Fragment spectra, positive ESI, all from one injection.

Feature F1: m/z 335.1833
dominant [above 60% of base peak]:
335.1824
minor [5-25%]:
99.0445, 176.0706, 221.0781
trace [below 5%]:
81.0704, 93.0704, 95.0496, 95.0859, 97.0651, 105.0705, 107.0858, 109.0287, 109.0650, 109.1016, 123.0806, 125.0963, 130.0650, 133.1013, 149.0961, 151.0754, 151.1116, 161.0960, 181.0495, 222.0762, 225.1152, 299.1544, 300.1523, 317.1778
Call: Likely formula C17H28O5 ([M+Na]+, ion C17H28NaO5+). A better scan would help confirm this. RT 181 s.
Peak formulas, by exact mass: 335.1824 = C17H28NaO5+ (precursor); 221.0781 = C10H14NaO4+; 181.0495 = C9H9O4+; 161.0960 = C11H13O+; 151.1116 = C10H15O+; 151.0754 = C9H11O2+; 149.0961 = C10H13O+; 133.1013 = C10H13+; 125.0963 = C8H13O+; 123.0806 = C8H11O+; 109.1016 = C8H13+; 109.0650 = C7H9O+; 109.0287 = C6H5O2+; 107.0858 = C8H11+; 105.0705 = C8H9+; 99.0445 = C5H7O2+; 97.0651 = C6H9O+; 95.0859 = C7H11+; 95.0496 = C6H7O+; 93.0704 = C7H9+; 81.0704 = C6H9+

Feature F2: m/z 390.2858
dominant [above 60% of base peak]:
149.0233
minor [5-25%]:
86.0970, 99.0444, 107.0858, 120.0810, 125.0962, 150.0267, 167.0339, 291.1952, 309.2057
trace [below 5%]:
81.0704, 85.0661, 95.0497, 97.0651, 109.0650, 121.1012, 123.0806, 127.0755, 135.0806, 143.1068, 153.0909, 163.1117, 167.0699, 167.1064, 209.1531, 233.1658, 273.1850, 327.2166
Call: By mass alone: 125.0962 C8H13O+, 120.0810 C8H10N+, 107.0858 C8H11+, 99.0444 C5H7O2+, 86.0970 C5H12N+. No confident formula. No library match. RT 182 s.

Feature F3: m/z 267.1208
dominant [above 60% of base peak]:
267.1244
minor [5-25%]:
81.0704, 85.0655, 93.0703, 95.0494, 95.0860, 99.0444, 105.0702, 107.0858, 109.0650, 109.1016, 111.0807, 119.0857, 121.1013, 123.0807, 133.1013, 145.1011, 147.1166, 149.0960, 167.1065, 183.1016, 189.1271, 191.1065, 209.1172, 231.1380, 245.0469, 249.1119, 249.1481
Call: Precursor loses H2O to 249.1119. By mass alone: 147.1166 C11H15+, 145.1011 C11H13+, 123.0807 C8H11O+, 121.1013 C9H13+, 111.0807 C7H11O+, 109.1016 C8H13+, 109.0650 C7H9O+, 107.0858 C8H11+, 105.0702 C8H9+, 99.0444 C5H7O2+, 95.0860 C7H11+, 95.0494 C6H7O+, 93.0703 C7H9+, 85.0655 C5H9O+, 81.0704 C6H9+. No confident formula. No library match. RT 184 s.

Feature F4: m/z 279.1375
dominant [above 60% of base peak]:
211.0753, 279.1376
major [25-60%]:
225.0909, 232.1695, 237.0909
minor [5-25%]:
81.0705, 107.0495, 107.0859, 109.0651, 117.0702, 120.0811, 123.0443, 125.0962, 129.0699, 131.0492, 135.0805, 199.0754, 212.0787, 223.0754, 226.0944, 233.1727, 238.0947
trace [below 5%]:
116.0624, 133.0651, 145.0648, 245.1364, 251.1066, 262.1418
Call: [M+H]+ of C19H18O2; a weak lead is Oc1ccc2cc1Oc1ccc(cc1)CCC=CC=CC2 or something close to it. RT 186 s.
Peak formulas, by exact mass: 279.1376 = C19H19O2+ (precursor); 251.1066 = C17H15O2+ (loss of C2H4); 237.0909 = C16H13O2+ (loss of C3H6); 225.0909 = C15H13O2+ (loss of C4H6); 223.0754 = C15H11O2+ (loss of C4H8); 211.0753 = C14H11O2+ (loss of C5H8); 199.0754 = C13H11O2+ (loss of C6H8); 145.0648 = C10H9O+; 135.0805 = C9H11O+; 133.0651 = C9H9O+; 131.0492 = C9H7O+; 129.0699 = C10H9+; 125.0962 = C8H13O+; 123.0443 = C7H7O2+; 117.0702 = C9H9+; 109.0651 = C7H9O+; 107.0859 = C8H11+; 107.0495 = C7H7O+; 81.0705 = C6H9+
Structure candidates for C19H18O2 [M+H]+, most likely first: Oc1ccc2cc1Oc1ccc(cc1)CCC=CC=CC2 (41%); Oc1ccc2cc1-c1cc(ccc1O)CCC=CC=CC2 (3%); something else (56%)

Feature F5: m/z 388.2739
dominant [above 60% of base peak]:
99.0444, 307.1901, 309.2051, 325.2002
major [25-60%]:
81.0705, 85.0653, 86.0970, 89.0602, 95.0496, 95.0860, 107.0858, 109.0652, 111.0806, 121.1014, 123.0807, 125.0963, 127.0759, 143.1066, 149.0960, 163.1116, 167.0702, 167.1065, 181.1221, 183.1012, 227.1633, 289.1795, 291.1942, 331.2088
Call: By mass alone: 127.0759 C7H11O2+, 125.0963 C8H13O+, 123.0807 C8H11O+, 121.1014 C9H13+, 111.0806 C7H11O+, 109.0652 C7H9O+, 107.0858 C8H11+, 99.0444 C5H7O2+, 95.0860 C7H11+, 95.0496 C6H7O+, 89.0602 C4H9O2+, 86.0970 C5H12N+, 85.0653 C5H9O+, 81.0705 C6H9+. Possible markers: 89.0602 (polyethylene glycol unit), 86.0970 (leucine or isoleucine immonium). No confident formula. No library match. RT 186 s.

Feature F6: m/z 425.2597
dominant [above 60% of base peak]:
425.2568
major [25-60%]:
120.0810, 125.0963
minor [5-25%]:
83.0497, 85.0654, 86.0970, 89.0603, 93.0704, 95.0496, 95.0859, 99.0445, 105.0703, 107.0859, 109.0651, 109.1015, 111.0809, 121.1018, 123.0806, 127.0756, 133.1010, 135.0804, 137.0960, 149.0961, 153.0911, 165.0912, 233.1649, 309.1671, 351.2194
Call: By mass alone: 133.1010 C10H13+, 127.0756 C7H11O2+, 125.0963 C8H13O+, 123.0806 C8H11O+, 121.1018 C9H13+, 120.0810 C8H10N+, 111.0809 C7H11O+, 109.1015 C8H13+, 109.0651 C7H9O+, 107.0859 C8H11+, 105.0703 C8H9+, 99.0445 C5H7O2+, 95.0859 C7H11+, 95.0496 C6H7O+, 93.0704 C7H9+, 89.0603 C4H9O2+, 86.0970 C5H12N+, 85.0654 C5H9O+, 83.0497 C5H7O+. Possible markers: 120.0810 (phenylalanine immonium), 89.0603 (polyethylene glycol unit), 86.0970 (leucine or isoleucine immonium). No confident formula. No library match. RT 186 s.

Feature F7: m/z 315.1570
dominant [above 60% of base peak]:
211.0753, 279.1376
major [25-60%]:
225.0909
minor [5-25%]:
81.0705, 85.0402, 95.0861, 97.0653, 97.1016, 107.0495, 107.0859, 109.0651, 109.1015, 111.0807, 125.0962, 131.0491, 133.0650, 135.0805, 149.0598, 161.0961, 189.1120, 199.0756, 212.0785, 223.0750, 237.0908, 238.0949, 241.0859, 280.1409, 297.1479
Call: Ion formula C17H24NaO4+; adduct and structure open. Another ion of the same compound would help confirm this. RT 187 s.

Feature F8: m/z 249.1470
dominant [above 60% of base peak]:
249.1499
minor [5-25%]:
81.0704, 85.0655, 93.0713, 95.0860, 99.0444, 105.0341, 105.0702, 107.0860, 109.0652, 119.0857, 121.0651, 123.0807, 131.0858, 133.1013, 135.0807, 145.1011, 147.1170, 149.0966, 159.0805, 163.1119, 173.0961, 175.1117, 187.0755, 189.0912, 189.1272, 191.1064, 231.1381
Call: Ion formula C15H21O3+; adduct and structure open. A better scan would help confirm this. RT 188 s.
Peak formulas, by exact mass: 249.1499 = C15H21O3+ (precursor); 231.1381 = C15H19O2+ (loss of H2O); 191.1064 = C12H15O2+ (loss of C3H6O); 189.1272 = C13H17O+ (loss of C2H4O2); 189.0912 = C12H13O2+ (loss of C3H8O); 187.0755 = C12H11O2+ (loss of C3H10O); 175.1117 = C12H15O+ (loss of C3H6O2); 173.0961 = C12H13O+ (loss of C3H8O2); 163.1119 = C11H15O+ (loss of C4H6O2); 159.0805 = C11H11O+ (loss of C4H10O2); 149.0966 = C10H13O+; 147.1170 = C11H15+; 145.1011 = C11H13+; 135.0807 = C9H11O+; 133.1013 = C10H13+; 131.0858 = C10H11+; 123.0807 = C8H11O+; 121.0651 = C8H9O+; 119.0857 = C9H11+; 109.0652 = C7H9O+; 107.0860 = C8H11+; 105.0702 = C8H9+; 105.0341 = C7H5O+; 99.0444 = C5H7O2+; 95.0860 = C7H11+; 85.0655 = C5H9O+; 81.0704 = C6H9+

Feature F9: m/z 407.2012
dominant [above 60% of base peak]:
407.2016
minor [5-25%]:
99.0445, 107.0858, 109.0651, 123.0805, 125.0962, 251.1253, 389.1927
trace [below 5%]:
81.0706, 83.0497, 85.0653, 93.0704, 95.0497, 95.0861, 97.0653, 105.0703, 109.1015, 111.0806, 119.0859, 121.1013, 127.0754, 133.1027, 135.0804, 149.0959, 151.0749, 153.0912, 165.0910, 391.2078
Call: Precursor loses H2O to 389.1927. By mass alone: 127.0754 C7H11O2+, 125.0962 C8H13O+, 123.0805 C8H11O+, 121.1013 C9H13+, 119.0859 C9H11+, 111.0806 C7H11O+, 109.1015 C8H13+, 109.0651 C7H9O+, 107.0858 C8H11+, 105.0703 C8H9+, 99.0445 C5H7O2+, 97.0653 C6H9O+, 95.0861 C7H11+, 95.0497 C6H7O+, 93.0704 C7H9+, 85.0653 C5H9O+, 83.0497 C5H7O+, 81.0706 C6H9+. No confident formula. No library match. RT 190 s.

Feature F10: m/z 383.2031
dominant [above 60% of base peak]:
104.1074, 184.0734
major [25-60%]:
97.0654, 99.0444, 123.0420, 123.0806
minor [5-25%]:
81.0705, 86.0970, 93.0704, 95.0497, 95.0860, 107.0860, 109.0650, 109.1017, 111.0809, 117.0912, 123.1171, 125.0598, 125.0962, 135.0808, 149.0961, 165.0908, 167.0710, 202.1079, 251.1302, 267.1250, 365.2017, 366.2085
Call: By mass alone: 167.0710 C9H11O3+, 135.0808 C9H11O+, 125.0962 C8H13O+, 125.0598 C7H9O2+, 123.1171 C9H15+, 123.0806 C8H11O+, 117.0912 C6H13O2+, 111.0809 C7H11O+, 109.1017 C8H13+, 109.0650 C7H9O+, 107.0860 C8H11+, 104.1074 C5H14NO+, 99.0444 C5H7O2+, 97.0654 C6H9O+, 95.0860 C7H11+, 95.0497 C6H7O+, 93.0704 C7H9+, 86.0970 C5H12N+, 81.0705 C6H9+. Possible markers: 104.1074 (choline). No confident formula. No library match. RT 191 s.

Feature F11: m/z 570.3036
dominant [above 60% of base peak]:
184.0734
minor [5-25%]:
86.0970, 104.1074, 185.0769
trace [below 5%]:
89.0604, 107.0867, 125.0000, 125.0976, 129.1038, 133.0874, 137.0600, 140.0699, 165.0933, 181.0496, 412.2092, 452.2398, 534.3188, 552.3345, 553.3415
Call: By mass alone: 104.1074 C5H14NO+, 86.0970 C5H12N+. Possible markers: 104.1074 (choline). No confident formula. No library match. RT 191 s.

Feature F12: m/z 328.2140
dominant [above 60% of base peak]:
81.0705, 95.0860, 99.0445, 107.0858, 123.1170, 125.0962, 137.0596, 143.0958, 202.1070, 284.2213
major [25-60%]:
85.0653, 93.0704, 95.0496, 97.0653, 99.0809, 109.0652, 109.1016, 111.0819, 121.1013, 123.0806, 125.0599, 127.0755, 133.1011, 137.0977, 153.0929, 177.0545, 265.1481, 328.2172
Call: By mass alone: 133.1011 C10H13+, 127.0755 C7H11O2+, 125.0962 C8H13O+, 125.0599 C7H9O2+, 123.1170 C9H15+, 123.0806 C8H11O+, 121.1013 C9H13+, 109.1016 C8H13+, 109.0652 C7H9O+, 107.0858 C8H11+, 99.0809 C6H11O+, 99.0445 C5H7O2+, 97.0653 C6H9O+, 95.0860 C7H11+, 95.0496 C6H7O+, 93.0704 C7H9+, 85.0653 C5H9O+, 81.0705 C6H9+. No confident formula. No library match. RT 191 s.

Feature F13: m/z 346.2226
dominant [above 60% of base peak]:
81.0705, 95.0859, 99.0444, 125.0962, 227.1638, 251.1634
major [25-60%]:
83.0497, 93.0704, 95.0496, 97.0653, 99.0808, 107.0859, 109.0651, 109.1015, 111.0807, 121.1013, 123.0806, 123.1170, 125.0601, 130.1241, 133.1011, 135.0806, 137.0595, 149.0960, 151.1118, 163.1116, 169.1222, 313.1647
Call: Tentative composition C17H32NO6+. RT 192 s.
Peak formulas, by exact mass: 227.1638 = C13H23O3+; 169.1222 = C10H17O2+; 163.1116 = C11H15O+; 151.1118 = C10H15O+; 149.0960 = C10H13O+; 137.0595 = C8H9O2+; 135.0806 = C9H11O+; 133.1011 = C10H13+; 125.0962 = C8H13O+; 125.0601 = C7H9O2+; 123.1170 = C9H15+; 123.0806 = C8H11O+; 121.1013 = C9H13+; 111.0807 = C7H11O+; 109.1015 = C8H13+; 109.0651 = C7H9O+; 107.0859 = C8H11+; 99.0808 = C6H11O+; 99.0444 = C5H7O2+; 97.0653 = C6H9O+; 95.0859 = C7H11+; 95.0496 = C6H7O+; 93.0704 = C7H9+; 83.0497 = C5H7O+; 81.0705 = C6H9+

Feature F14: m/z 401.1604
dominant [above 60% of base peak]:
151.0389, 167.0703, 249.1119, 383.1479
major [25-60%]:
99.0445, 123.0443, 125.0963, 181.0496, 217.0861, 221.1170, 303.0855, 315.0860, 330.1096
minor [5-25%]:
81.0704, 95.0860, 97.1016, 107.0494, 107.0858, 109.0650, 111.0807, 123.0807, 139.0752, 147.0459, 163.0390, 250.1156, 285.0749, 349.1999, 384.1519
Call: Tentative composition C22H25O7+. A better scan would help confirm this. RT 192 s.
Peak formulas, by exact mass: 383.1479 = C22H23O6+ (loss of H2O); 330.1096 = C18H18O6+•; 315.0860 = C17H15O6+ (loss of C5H10O); 303.0855 = C16H15O6+ (loss of C6H10O); 285.0749 = C16H13O5+; 249.1119 = C14H17O4+; 221.1170 = C13H17O3+; 217.0861 = C13H13O3+; 181.0496 = C9H9O4+; 167.0703 = C9H11O3+; 163.0390 = C9H7O3+; 151.0389 = C8H7O3+; 139.0752 = C8H11O2+; 125.0963 = C8H13O+; 123.0807 = C8H11O+; 123.0443 = C7H7O2+; 111.0807 = C7H11O+; 109.0650 = C7H9O+; 107.0858 = C8H11+; 107.0494 = C7H7O+; 99.0445 = C5H7O2+; 97.1016 = C7H13+; 95.0860 = C7H11+; 81.0704 = C6H9+

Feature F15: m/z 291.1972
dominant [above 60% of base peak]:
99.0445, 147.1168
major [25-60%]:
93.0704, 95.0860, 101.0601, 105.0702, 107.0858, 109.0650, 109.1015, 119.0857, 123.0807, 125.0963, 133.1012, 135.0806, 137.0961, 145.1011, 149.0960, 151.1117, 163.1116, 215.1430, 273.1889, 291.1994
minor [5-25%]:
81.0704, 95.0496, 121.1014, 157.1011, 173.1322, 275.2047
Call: Likely formula C18H26O3 ([M+H]+, ion C18H27O3+). RT 192 s.
Peak formulas, by exact mass: 215.1430 = C15H19O+ (loss of C3H8O2); 173.1322 = C13H17+; 163.1116 = C11H15O+; 157.1011 = C12H13+; 151.1117 = C10H15O+; 149.0960 = C10H13O+; 147.1168 = C11H15+; 145.1011 = C11H13+; 137.0961 = C9H13O+; 135.0806 = C9H11O+; 133.1012 = C10H13+; 125.0963 = C8H13O+; 123.0807 = C8H11O+; 121.1014 = C9H13+; 119.0857 = C9H11+; 109.1015 = C8H13+; 109.0650 = C7H9O+; 107.0858 = C8H11+; 105.0702 = C8H9+; 101.0601 = C5H9O2+; 99.0445 = C5H7O2+; 95.0860 = C7H11+; 95.0496 = C6H7O+; 93.0704 = C7H9+; 81.0704 = C6H9+

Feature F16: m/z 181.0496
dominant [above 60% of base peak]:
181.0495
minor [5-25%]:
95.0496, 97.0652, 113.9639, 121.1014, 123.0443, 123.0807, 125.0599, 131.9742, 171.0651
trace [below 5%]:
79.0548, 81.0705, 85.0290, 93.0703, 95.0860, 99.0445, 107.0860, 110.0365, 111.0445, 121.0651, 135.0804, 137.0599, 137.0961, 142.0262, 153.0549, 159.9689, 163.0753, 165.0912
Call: Ion formula C9H9O4+; adduct and structure open. RT 192 s.

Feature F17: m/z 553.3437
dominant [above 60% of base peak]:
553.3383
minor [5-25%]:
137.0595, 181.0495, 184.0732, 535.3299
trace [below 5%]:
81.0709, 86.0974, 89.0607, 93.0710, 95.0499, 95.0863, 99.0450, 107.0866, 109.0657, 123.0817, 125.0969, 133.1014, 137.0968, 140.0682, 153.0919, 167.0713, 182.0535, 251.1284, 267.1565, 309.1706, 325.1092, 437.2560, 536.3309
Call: By mass alone: 167.0713 C9H11O3+, 153.0919 C9H13O2+, 137.0968 C9H13O+, 133.1014 C10H13+, 125.0969 C8H13O+, 109.0657 C7H9O+, 95.0863 C7H11+, 95.0499 C6H7O+. No confident formula. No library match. RT 193 s.

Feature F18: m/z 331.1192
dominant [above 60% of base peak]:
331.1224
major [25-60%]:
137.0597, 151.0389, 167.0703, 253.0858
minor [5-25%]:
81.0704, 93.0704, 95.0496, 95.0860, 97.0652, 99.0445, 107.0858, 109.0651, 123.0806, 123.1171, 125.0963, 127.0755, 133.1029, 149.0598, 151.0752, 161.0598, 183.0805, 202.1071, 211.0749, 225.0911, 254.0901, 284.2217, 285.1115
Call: By mass alone: 127.0755 C7H11O2+, 125.0963 C8H13O+, 123.1171 C9H15+, 123.0806 C8H11O+, 109.0651 C7H9O+, 107.0858 C8H11+, 99.0445 C5H7O2+, 97.0652 C6H9O+, 95.0860 C7H11+, 95.0496 C6H7O+, 93.0704 C7H9+, 81.0704 C6H9+. Tentative formulas, best first: C17H20N2O3P+, score 0.13. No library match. RT 193 s.

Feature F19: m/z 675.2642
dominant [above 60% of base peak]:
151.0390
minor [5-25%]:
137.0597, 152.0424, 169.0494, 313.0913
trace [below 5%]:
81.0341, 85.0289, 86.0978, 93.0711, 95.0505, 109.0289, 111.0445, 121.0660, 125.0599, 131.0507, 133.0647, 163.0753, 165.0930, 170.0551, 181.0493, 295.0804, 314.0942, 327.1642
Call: [M+H]+ of C34H42O14; a weak lead is COc1cc(CC(CO)C(CO)Cc2ccc(OC3OC(COC(=O)c4ccc(O)c(OC)c4)C(O)C(O)C3O)c(OC)c2)ccc1O or something close to it. Class: Lignan glycosides. RT 194 s.
Peak formulas, by exact mass: 313.0913 = C14H17O8+; 169.0494 = C8H9O4+; 163.0753 = C10H11O2+; 151.0390 = C8H7O3+; 137.0597 = C8H9O2+
Structure candidates for C34H42O14 [M+H]+, most likely first: COc1cc(CC(CO)C(CO)Cc2ccc(OC3OC(COC(=O)c4ccc(O)c(OC)c4)C(O)C(O)C3O)c(OC)c2)ccc1O (41%); something else (59%)

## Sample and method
Listed for the study as a whole: Homo sapiens, environmental samples
Acquired on: Orbitrap (Q-Exactive)
Study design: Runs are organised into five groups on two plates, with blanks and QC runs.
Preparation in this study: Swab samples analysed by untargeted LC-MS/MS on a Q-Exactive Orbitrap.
Run details: material: swab
